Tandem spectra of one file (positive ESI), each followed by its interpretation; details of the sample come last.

Spectrum(spectrum="F1", selectedIonMz=562.3882, chargeState="1+", x=[88.0394, 155.0105, 421.3692, 62.0606, 104.1070, 67.0544, 109.1012, 95.0856, 69.0703], height=[100, 38, 12, 10, 9, 8, 7, 7, 6], label=["C3H6NO2+", "C3H8O5P+", "C27H49O3+ (C2H8NO4P lost)", "C2H8NO+", "C5H14NO+", "C5H7+", "C8H13+", "C7H11+", "C5H9+"])
ID: Probably LPE 24:2, C29H56NO7P, as [M+H]+. Retention time: 7.6 min.

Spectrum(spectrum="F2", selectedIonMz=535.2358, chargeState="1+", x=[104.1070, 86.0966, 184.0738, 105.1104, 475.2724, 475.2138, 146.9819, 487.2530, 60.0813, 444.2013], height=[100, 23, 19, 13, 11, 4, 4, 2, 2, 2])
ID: Low-mass fragments fit 104.1070 C5H14NO+, 86.0966 C5H12N+. Commonly read as 104.1070 (choline), though other structures fit. No formula scored well. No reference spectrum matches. Retention time: 6.4 min.

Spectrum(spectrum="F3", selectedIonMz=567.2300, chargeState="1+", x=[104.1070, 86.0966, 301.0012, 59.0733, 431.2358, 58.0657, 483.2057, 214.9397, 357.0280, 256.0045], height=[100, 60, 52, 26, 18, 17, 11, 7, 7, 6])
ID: Low-mass fragments fit 104.1070 C5H14NO+, 86.0966 C5H12N+, 58.0657 C3H8N+. Commonly read as 104.1070 (choline), 86.0966 (leucine or isoleucine immonium), though other structures fit. No formula scored well. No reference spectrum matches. Retention time: 5.5 min.

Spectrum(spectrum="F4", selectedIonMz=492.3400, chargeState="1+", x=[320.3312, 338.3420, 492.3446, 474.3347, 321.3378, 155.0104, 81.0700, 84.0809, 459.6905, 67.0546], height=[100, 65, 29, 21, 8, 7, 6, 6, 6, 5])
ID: Low-mass fragments fit 84.0809 C5H10N+, 81.0700 C6H9+, 67.0546 C5H7+. No formula scored well. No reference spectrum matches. Retention time: 6.9 min.

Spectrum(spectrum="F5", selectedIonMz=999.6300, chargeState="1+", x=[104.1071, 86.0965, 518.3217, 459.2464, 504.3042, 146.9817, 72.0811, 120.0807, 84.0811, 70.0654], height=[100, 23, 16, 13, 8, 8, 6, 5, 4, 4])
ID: Low-mass fragments fit 120.0807 C8H10N+, 104.1071 C5H14NO+, 86.0965 C5H12N+, 72.0811 C4H10N+. Commonly read as 104.1071 (choline), 86.0965 (leucine or isoleucine immonium), though other structures fit. No formula scored well. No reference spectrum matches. Retention time: 6.2 min.

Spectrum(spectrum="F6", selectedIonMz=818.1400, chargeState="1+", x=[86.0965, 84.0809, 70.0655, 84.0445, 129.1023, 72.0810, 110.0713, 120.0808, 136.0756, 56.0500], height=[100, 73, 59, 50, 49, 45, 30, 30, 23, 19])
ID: Low-mass fragments fit 136.0756 C8H10NO+, 129.1023 C6H13N2O+, 120.0808 C8H10N+, 110.0713 C5H8N3+, 86.0965 C5H12N+, 84.0809 C5H10N+, 84.0445 C4H6NO+, 72.0810 C4H10N+, 70.0655 C4H8N+, 56.0500 C3H6N+. Commonly read as 136.0756 (tyrosine immonium), 120.0808 (phenylalanine immonium), 110.0713 (histidine immonium), though other structures fit. No formula scored well. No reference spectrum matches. Retention time: 4.7 min.

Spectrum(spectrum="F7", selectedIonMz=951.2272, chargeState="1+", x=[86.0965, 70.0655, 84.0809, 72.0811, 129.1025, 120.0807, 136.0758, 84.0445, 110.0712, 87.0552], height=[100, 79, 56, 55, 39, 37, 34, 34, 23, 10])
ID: Low-mass fragments fit 136.0758 C8H10NO+, 129.1025 C6H13N2O+, 120.0807 C8H10N+, 110.0712 C5H8N3+, 87.0552 C3H7N2O+, 86.0965 C5H12N+, 84.0809 C5H10N+, 84.0445 C4H6NO+, 72.0811 C4H10N+, 70.0655 C4H8N+. Commonly read as 136.0758 (tyrosine immonium), 120.0807 (phenylalanine immonium), 110.0712 (histidine immonium), though other structures fit. No formula scored well. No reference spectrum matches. Retention time: 5.3 min.

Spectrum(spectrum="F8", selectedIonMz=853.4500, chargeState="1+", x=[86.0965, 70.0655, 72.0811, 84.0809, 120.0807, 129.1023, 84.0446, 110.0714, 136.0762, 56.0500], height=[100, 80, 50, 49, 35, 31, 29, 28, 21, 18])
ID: Low-mass fragments fit 136.0762 C8H10NO+, 129.1023 C6H13N2O+, 120.0807 C8H10N+, 110.0714 C5H8N3+, 86.0965 C5H12N+, 84.0809 C5H10N+, 84.0446 C4H6NO+, 72.0811 C4H10N+, 70.0655 C4H8N+, 56.0500 C3H6N+. Commonly read as 136.0762 (tyrosine immonium), 120.0807 (phenylalanine immonium), 110.0714 (histidine immonium), though other structures fit. No formula scored well. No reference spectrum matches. Retention time: 5.0 min.

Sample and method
Source: Mus musculus
Mass spectrometer: Q Exactive
Material: colon
Extract: methanol-water (1:1)
Method: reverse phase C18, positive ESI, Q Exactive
Title: ABX 3D Mouse Plates 1-16
